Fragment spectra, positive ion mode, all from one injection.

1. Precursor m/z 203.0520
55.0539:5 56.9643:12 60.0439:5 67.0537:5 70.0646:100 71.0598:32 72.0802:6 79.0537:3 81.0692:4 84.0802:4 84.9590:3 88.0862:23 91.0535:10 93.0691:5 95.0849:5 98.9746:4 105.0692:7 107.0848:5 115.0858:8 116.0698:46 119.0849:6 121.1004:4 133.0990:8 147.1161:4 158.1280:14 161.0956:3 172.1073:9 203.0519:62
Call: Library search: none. No formula scored well. Fragments with one fitting formula: 105.0692 C8H9+, 91.0535 C7H7+, 71.0598 C3H7N2+, 60.0439 C2H6NO+. RT 1.5 min.

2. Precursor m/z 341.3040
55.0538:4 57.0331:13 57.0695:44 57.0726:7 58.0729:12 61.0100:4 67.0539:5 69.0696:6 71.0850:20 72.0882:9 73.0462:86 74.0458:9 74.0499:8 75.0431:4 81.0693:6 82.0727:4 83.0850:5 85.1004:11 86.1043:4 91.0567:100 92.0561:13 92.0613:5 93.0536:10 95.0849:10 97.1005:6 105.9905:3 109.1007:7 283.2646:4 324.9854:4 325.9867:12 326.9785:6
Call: The ion is C21H41O3+. A better scan would help confirm this. Much of the strong signal is not assigned to this ion. RT 1.4 min.

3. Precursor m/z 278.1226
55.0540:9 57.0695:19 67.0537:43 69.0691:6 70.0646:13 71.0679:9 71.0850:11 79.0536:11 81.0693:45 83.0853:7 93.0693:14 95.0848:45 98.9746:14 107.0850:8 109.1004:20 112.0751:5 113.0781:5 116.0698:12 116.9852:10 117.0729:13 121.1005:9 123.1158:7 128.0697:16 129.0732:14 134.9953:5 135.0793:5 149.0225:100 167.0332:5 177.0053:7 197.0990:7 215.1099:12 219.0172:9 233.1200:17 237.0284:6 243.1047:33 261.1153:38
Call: Ion C11H20NO7+, likely [M+H]+ of C11H19NO7; structure open. A better scan would help confirm this. (p = 0.93). RT 1.4 min.
Fragment ions: 167.0332 C8H7O4+; 149.0225 C8H5O3+; 135.0793 C9H11O+; 128.0697 C6H10NO2+; 123.1158 C9H15+; 121.1005 C9H13+; 116.0698 C5H10NO2+; 112.0751 C6H10NO+; 109.1004 C8H13+; 107.0850 C8H11+; 95.0848 C7H11+; 93.0693 C7H9+; 83.0853 C6H11+; 81.0693 C6H9+; 79.0536 C6H7+; 71.0850 C5H11+; 70.0646 C4H8N+; 69.0691 C5H9+; 67.0537 C5H7+; 57.0695 C4H9+; 55.0540 C4H7+
Ranked candidates for C11H19NO7 [M+H]+: O=C(O)C1CCCN1CC1(O)OCC(O)C(O)C1O 8%; N-(1-Deoxy-1-fructosyl)proline, O=C(O)C1CCCN1CC1(O)OC(CO)C(O)C1O 7%; O=C(O)C1CCCN1C1C(O)OC(CO)C(O)C1O 3%; O=CC(O)C(O)C(O)C(O)CN1CCCC1C(=O)O (in silico) 3%; other 79%

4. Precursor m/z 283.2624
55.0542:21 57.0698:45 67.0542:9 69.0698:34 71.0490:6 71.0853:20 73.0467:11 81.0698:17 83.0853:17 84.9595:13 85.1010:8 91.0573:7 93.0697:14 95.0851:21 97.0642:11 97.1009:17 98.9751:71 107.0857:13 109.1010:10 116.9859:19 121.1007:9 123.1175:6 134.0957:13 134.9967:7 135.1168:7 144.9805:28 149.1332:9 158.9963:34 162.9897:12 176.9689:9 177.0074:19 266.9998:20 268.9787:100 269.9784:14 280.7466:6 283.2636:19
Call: The ion is C18H35O2+. RT 1.4 min.

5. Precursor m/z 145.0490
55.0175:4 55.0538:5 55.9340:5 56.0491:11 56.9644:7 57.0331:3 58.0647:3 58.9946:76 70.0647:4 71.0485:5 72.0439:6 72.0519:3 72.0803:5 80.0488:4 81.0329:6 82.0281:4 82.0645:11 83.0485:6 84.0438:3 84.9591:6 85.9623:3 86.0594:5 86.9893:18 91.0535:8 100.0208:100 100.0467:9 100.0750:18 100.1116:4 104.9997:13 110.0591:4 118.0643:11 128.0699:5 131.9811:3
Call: Tentative composition C6H9O4+. A better scan would help confirm this. Much of the strong signal is not assigned to this ion. RT 1.4 min.

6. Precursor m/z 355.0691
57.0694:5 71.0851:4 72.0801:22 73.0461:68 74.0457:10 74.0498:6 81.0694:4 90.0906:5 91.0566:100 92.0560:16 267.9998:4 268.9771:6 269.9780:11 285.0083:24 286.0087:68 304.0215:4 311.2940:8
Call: Reads as siloxane background ion. A better scan would help confirm this. (p = 0.93). RT 1.5 min.

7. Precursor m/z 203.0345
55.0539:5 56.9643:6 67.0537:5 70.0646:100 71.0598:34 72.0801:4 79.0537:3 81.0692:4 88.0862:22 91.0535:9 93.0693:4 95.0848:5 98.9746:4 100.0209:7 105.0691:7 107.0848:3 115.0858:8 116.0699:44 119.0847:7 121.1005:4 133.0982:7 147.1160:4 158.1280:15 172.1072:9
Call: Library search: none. No formula scored well. Fragments with one fitting formula: 105.0691 C8H9+, 95.0848 C7H11+. RT 1.5 min.

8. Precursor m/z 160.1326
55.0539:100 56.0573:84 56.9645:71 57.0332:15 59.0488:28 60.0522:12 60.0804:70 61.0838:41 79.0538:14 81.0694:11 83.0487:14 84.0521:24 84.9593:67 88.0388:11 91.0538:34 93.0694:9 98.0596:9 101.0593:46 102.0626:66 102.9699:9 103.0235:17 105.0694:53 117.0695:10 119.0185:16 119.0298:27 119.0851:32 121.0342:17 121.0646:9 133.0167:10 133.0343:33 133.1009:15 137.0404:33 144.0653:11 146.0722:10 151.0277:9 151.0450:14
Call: The ion is C8H18NO2+. Much of the strong signal is not assigned to this ion. RT 1.5 min.

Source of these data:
Organism or sample type: Homo sapiens
MS platform: Orbitrap Fusion Lumos
Material: plasma (NIST RM 8231 suite)
Method: C18 HSS T3, positive mode
Group: suite 1 material C
Extract: cold ethanol protein precipitation
Dataset: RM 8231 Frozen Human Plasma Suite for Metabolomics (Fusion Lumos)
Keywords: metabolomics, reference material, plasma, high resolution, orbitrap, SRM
